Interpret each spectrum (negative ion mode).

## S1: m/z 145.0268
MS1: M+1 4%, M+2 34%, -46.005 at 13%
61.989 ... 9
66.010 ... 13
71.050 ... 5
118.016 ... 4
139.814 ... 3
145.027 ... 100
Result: Ion formula C5HN6-; adduct and structure open. It comes off at 76 s. Energy setting: 40.

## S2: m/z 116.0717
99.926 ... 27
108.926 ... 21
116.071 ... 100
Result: Ion formula C5H10NO2-; adduct and structure open. A better scan would help confirm this. The spectrum may be mixed. It comes off at 84 s. Energy setting: 30.

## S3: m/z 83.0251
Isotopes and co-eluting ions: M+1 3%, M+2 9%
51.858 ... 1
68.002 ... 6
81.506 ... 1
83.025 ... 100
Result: C3H3N2O-; most likely C3H4N2O as [M-H]-. No structure assigned. A better scan would help confirm this. It comes off at 84 s. Energy setting: 40.
Assigned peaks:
83.025 = C3H3N2O- precursor
68.002 = C2N2O-•
Ranked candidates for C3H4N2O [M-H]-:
0.11 1,3-Dihydroimidazol-2-one, O=c1[nH]cc[nH]1
0.89 other

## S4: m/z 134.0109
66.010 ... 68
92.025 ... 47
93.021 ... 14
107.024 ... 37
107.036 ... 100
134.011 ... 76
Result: No annotation. The spectrum may be mixed. It comes off at 84 s. Energy setting: 40.

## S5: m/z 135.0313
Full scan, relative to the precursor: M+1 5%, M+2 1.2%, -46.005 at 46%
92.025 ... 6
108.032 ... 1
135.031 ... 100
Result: Ion formula C5H3N4O-; adduct and structure open. A better scan would help confirm this. It comes off at 85 s. Energy setting: 10.
Assigned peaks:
135.031 = C5H3N4O- precursor
92.025 = C4H2N3- (loss of HNCO)

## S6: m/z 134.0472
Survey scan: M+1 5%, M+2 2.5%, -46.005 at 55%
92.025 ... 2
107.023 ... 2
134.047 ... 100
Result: Ion formula C5H4N5-; adduct and structure open. A better scan would help confirm this. It comes off at 86 s. Energy setting: 10.
Assigned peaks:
134.047 = C5H4N5- precursor
92.025 = C4H2N3- (loss of CH2N2)

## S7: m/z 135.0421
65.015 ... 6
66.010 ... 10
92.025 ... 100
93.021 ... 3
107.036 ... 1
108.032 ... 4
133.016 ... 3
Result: C4H3N6-; most likely C4H4N6 as [M-H]-. No structure assigned. The spectrum may be mixed. It comes off at 86 s. Energy setting: 40.

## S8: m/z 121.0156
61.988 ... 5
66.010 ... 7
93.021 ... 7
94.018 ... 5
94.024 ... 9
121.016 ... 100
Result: Tentative composition C4HN4O-. A better scan would help confirm this. The spectrum may be mixed. It comes off at 87 s. Energy setting: 40.

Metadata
Mass spectrometer: Thermo Orbitrap Exploris 120
Method: QC scan range m/z 70-160
Run type: pooled QC
Run details: material: Colon; chromatography: HILIC; Atlantis Premier BEH Z-HILIC Column (2.1 × 100 mm, 1.7 μm)
Project: Untargeted metabolomics of the colon tissues from TIGARf/f mice and TIGARf/fVil1-Cre mice
Accession: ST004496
